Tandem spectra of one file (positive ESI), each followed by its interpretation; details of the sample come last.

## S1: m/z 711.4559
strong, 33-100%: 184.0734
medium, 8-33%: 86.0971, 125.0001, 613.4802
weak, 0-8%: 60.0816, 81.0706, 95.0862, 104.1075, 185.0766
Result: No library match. No confident formula. Mass differences fit H3PO4 to 613.4802. By mass alone: 86.0971 C5H12N+. RT 14.0 min.

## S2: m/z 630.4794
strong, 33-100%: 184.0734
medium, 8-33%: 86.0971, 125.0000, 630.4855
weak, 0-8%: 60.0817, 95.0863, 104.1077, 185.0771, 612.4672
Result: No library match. No confident formula. By mass alone: 86.0971 C5H12N+, 60.0817 C3H10N+. RT 14.0 min.

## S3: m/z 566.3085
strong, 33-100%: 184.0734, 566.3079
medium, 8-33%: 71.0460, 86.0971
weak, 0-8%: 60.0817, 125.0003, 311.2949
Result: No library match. Candidate ion formulas, none certain: C26H49NO10P+, score 0.35; C31H45NNaO7+, score 0.24. By mass alone: 86.0971 C5H12N+. RT 14.0 min.

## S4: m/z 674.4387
strong, 33-100%: 184.0735, 674.4395 [C35H65NO9P+ (precursor)]
medium, 8-33%: 86.0970 [C5H12N+]
weak, 0-8%: 60.0816, 125.0000
Result: Ion formula probably C35H65NO9P+. Class: Glycerophospholipids. (p = 0.90). RT 14.1 min.

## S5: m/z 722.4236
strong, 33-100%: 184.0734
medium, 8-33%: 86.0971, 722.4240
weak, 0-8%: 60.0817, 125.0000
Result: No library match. Candidate ion formulas, none certain: C35H65NO12P+, score 0.87. Top candidate: [M+H]+ of C35H64NO12P. By mass alone: 86.0971 C5H12N+. RT 14.1 min.

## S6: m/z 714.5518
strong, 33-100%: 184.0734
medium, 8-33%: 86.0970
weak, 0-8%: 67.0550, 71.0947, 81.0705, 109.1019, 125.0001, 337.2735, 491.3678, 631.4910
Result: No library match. No confident formula. By mass alone: 86.0970 C5H12N+, 81.0705 C6H9+. RT 14.1 min.

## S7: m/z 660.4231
strong, 33-100%: 184.0735, 660.4233 [C34H63NO9P+ (precursor)]
medium, 8-33%: 86.0970 [C5H12N+]
weak, 0-8%: 60.0816, 104.1072, 125.0001
Result: Tentatively the lipid PC 26:2;O2 (C34H64NO10P, [M+H-H2O]+). (p = 0.51). RT 14.1 min.

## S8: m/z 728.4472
strong, 33-100%: 184.0734
medium, 8-33%: 86.0970 [C5H12N+]
weak, 0-8%: 60.0817, 104.1077, 125.0000, 185.0765
Result: Ion formula probably C36H68NNaO10P+. This ion alone may not settle the call. (p = 0.81). RT 14.1 min.

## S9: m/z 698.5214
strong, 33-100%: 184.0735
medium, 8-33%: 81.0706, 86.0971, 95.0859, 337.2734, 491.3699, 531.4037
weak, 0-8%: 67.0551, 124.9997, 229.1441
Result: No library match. No confident formula. By mass alone: 95.0859 C7H11+, 86.0971 C5H12N+, 81.0706 C6H9+, 67.0551 C5H7+. RT 14.1 min.

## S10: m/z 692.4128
strong, 33-100%: 184.0734
medium, 8-33%: 86.0971 [C5H12N+], 692.4183 [C34H63NO11P+ (precursor)]
weak, 0-8%: 60.0815, 104.1075, 125.0000, 185.0771, 674.4065 [C34H61NO10P+]
Result: Ion C34H63NO11P+, likely [M+H]+ of C34H62NO11P; structure open. Class: Glycerophospholipids. (p = 0.89). RT 14.1 min.

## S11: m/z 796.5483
strong, 33-100%: 184.0733
medium, 8-33%: 86.0970 [C5H12N+], 796.5485 [C44H79NO9P+ (precursor)]
weak, 0-8%: 60.0816, 124.9999
Result: Ion C44H79NO9P+, likely [M+H]+ of C44H78NO9P; structure open. Class: Glycerophospholipids. (p = 0.80). RT 14.2 min.

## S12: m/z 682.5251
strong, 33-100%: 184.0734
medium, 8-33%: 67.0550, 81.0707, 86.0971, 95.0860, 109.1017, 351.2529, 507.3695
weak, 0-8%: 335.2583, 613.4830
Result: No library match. No confident formula. By mass alone: 109.1017 C8H13+, 95.0860 C7H11+, 86.0971 C5H12N+, 81.0707 C6H9+, 67.0550 C5H7+. RT 14.2 min.

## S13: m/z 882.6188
strong, 33-100%: 184.0734
medium, 8-33%: 86.0970 [C5H12N+], 882.6232 [C49H89NO10P+ (precursor)]
weak, 0-8%: 104.1074, 125.0000, 185.0769, 782.5167
Result: Ion formula probably C49H89NO10P+. RT 14.2 min.

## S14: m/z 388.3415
strong, 33-100%: 111.0443 [C6H7O2+], 129.0547 [C6H9O3+], 147.0651 [C6H11O4+], 259.1901, 371.3151
medium, 8-33%: 71.0862 [C5H11+], 101.0605 [C5H9O2+], 241.1819
weak, 0-8%: 57.0707 [C4H9+], 365.0300
Result: [M+NH4]+ of C22H42O4, probably Di(2-ethylhexyl) adipate, CCCCC(CC)COC(=O)CCCCC(=O)OCC(CC)CCCC. Class: Fatty Acyls. (p = 0.83). RT 14.4 min.
Possible structures for C22H42O4 [M+NH4]+ (probability): Di(2-ethylhexyl) adipate, CCCCC(CC)COC(=O)CCCCC(=O)OCC(CC)CCCC, p=0.83; Dioctyl adipate, CCCCCCCCOC(=O)CCCCC(=O)OCCCCCCCC, p=0.07; other, p=0.10

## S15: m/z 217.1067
strong, 33-100%: 111.0444 [C6H7O2+], 155.0703 [C8H11O3+], 173.0809 [C8H13O4+], 217.1073 [C10H17O5+ (precursor)]
medium, 8-33%: 89.0603 [C4H9O2+], 101.0604 [C5H9O2+], 129.0549 [C6H9O3+]
weak, 0-8%: 55.0551 [C4H7+], 83.0499 [C5H7O+], 199.0972 [C10H15O4+]
Result: [M+H]+ of C10H16O5; best candidate, uncertain: Lactone G (AA-DEG), O=C1CCCCC(=O)OCCOCCO1. (p = 0.62). RT 14.4 min.
Possible structures for C10H16O5 [M+H]+ (probability): Lactone G (AA-DEG), O=C1CCCCC(=O)OCCOCCO1, p=0.62; other, p=0.38

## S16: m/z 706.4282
strong, 33-100%: 184.0734
medium, 8-33%: 86.0970 [C5H12N+], 706.4283 [C35H65NO11P+ (precursor)]
weak, 0-8%: 60.0816, 125.0000, 672.4233, 688.4192 [C35H63NO10P+]
Result: Ion formula probably C35H65NO11P+. RT 14.5 min.

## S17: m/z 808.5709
strong, 33-100%: 184.0734
medium, 8-33%: 86.0971 [C5H12N+], 104.1074 [C5H14NO+], 808.5778 [C42H83NO11P+ (precursor)]
weak, 0-8%: 60.0817, 124.0159, 125.0001, 185.0767, 264.2682, 370.2501
Result: Tentatively CCCCCCCCCCCCCCCC(=O)OCC(COP(=O)([O-])OCC[N+](C)(C)C)OC(=O)CCCCCCCC1OOC(CCCCCCCC)O1 or a related isomer (C42H82NO11P, [M+H]+). Class: Glycerophospholipids. (p = 0.53). RT 14.5 min.
Possible structures for C42H82NO11P [M+H]+ (probability): CCCCCCCCCCCCCCCC(=O)OCC(COP(=O)([O-])OCC[N+](C)(C)C)OC(=O)CCCCCCCC1OOC(CCCCCCCC)O1, p=0.33; other, p=0.67

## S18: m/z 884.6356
strong, 33-100%: 184.0734
medium, 8-33%: 86.0970 [C5H12N+], 884.6427 [C49H91NO10P+ (precursor)]
weak, 0-8%: 104.1073, 125.0000, 185.0771
Result: Ion formula probably C49H91NO10P+. RT 14.5 min.

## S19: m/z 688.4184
strong, 33-100%: 184.0734, 688.4175 [C35H63NO10P+ (precursor)]
medium, 8-33%: 86.0970 [C5H12N+]
weak, 0-8%: 60.0815, 104.1073, 124.9999
Result: Ion C35H63NO10P+, likely [M+H]+ of C35H62NO10P; structure open. (p = 0.86). RT 14.5 min.

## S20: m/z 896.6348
strong, 33-100%: 184.0734
medium, 8-33%: 86.0970 [C5H12N+], 896.6419 [C50H91NO10P+ (precursor)]
weak, 0-8%: 104.1074, 124.9999, 185.0769
Result: Tentatively CCCCCc1oc(CCCCCCCCCCCCC(=O)OC(COC(=O)CCCCCCCC=CCC2OC2CCCCC)COP(=O)([O-])OCC[N+](C)(C)C)c(C)c1C or a related isomer (C50H90NO10P, [M+H]+). Class: Glycerophospholipids. (p = 0.51). RT 14.5 min.

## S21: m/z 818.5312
strong, 33-100%: 86.0971 [C5H12N+], 184.0734, 635.4650, 818.5312 [C44H78NNaO9P+ (precursor)]
medium, 8-33%: 146.9818 [C2H5NaO4P+], 185.0769
weak, 0-8%: 71.0738, 125.0000, 186.0780, 357.2399
Result: Ion formula probably C44H78NNaO9P+. This scan alone may not settle the call. (p = 0.81). RT 14.6 min.

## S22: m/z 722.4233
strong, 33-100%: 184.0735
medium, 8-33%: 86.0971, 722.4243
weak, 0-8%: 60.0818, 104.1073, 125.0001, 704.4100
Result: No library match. Candidate ion formulas, none certain: C35H65NO12P+, score 0.76. Top candidate: [M+H]+ of C35H64NO12P. By mass alone: 86.0971 C5H12N+. RT 14.6 min.

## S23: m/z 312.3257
strong, 33-100%: 60.0453 [C2H6NO+], 71.0897, 312.3263 [C20H42NO+ (precursor)]
medium, 8-33%: 71.0942
weak, 0-8%: 184.0265, 188.9691, 228.7669
Result: Ion formula probably C20H42NO+. (p = 0.86). RT 14.6 min.
Possible structures for C20H41NO [M+H]+ (probability): N-octadecylacetamide, CCCCCCCCCCCCCCCCCCNC(C)=O, p=0.16; N-octadecan-2-ylacetamide, CCCCCCCCCCCCCCCCC(C)NC(C)=O, p=0.06; other, p=0.78

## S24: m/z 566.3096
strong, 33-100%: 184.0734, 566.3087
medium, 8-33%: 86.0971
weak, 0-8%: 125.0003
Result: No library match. Candidate ion formulas, none certain: C26H49NO10P+, score 0.11. By mass alone: 86.0971 C5H12N+. RT 14.6 min.

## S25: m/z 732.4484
strong, 33-100%: 184.0734
medium, 8-33%: 86.0971 [C5H12N+], 732.4534 [C37H67NO11P+ (precursor)]
weak, 0-8%: 125.0001, 185.0774
Result: Ion formula probably C37H67NO11P+. (p = 0.65). RT 14.6 min.

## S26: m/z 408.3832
strong, 33-100%: 408.3833 [C26H50NO2+ (precursor)]
medium, 8-33%: 168.1383 [C10H18NO+], 264.2690 [C18H34N+], 390.3744 [C26H48NO+]
weak, 0-8%: 67.0550 [C5H7+], 69.0705 [C5H9+], 79.0549 [C6H7+], 83.0863 [C6H11+], 95.0861 [C7H11+], 107.0854 [C8H11+]
Result: The ion is C26H50NO2+. This scan alone may not settle the call. (p = 0.97). RT 14.7 min.

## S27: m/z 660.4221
strong, 33-100%: 184.0735, 660.4249 [C34H63NO9P+ (precursor)]
medium, 8-33%: 86.0971 [C5H12N+]
weak, 0-8%: 60.0814, 125.0002
Result: Tentatively the lipid PC 26:2;O2 (C34H64NO10P, [M+H-H2O]+). (p = 0.51). RT 14.7 min.

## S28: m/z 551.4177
strong, 33-100%: 124.9377, 184.0735, 264.2686 [C18H34N+], 488.3509 [C26H51NO5P+], 506.3601
medium, 8-33%: 142.9482, 390.3728, 408.3849 [C26H50NO2+]
weak, 0-8%: 449.3788 [C25H54O4P+], 541.8397
Result: Ion C28H60N2O6P+, likely [M+NH4]+ of C28H56NO6P; structure open. (p = 0.78). RT 14.7 min.
Possible structures for C28H56NO6P [M+NH4]+ (probability): CCCCCCCCCCCCCC=CC(O)C(COP(=O)(O)OCC)NC(=O)CCCCCCC (in silico), p=0.10; other, p=0.90

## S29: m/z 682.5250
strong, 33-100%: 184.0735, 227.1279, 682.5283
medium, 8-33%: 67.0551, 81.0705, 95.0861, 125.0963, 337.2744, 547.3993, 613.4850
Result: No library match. No confident formula. By mass alone: 125.0963 C8H13O+, 95.0861 C7H11+, 81.0705 C6H9+, 67.0551 C5H7+. RT 14.7 min.

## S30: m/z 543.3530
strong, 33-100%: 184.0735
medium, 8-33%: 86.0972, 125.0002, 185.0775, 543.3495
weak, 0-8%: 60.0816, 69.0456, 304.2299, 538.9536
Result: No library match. No confident formula. By mass alone: 86.0972 C5H12N+, 69.0456 C3H5N2+. RT 14.7 min.

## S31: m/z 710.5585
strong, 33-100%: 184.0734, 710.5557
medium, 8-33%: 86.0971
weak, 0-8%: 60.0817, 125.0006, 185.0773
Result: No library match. No confident formula. By mass alone: 86.0971 C5H12N+, 60.0817 C3H10N+. RT 14.7 min.

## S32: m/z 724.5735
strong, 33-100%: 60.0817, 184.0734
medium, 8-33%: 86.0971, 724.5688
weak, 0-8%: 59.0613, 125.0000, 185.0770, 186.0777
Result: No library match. No confident formula. By mass alone: 86.0971 C5H12N+, 60.0817 C3H10N+. RT 14.7 min.

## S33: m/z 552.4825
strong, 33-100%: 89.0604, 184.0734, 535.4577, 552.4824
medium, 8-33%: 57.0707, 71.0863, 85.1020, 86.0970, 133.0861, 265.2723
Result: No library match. No confident formula. Mass differences fit NH3 to 535.4577. By mass alone: 89.0604 C4H9O2+, 86.0970 C5H12N+, 85.1020 C6H13+, 71.0863 C5H11+, 57.0707 C4H9+. RT 14.8 min.

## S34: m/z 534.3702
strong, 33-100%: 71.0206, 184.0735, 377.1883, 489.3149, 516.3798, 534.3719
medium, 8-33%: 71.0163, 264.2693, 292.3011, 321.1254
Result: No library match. No confident formula. Mass differences fit C2H7N to 489.3149. RT 14.8 min.

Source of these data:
Instrument: Q Exactive
Study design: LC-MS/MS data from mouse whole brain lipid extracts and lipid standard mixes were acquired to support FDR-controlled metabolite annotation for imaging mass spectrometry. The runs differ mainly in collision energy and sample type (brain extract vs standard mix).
This injection: material: lipid standard mix; run type: standard; method: reverse phase LC, Q Exactive, positive mode
Project: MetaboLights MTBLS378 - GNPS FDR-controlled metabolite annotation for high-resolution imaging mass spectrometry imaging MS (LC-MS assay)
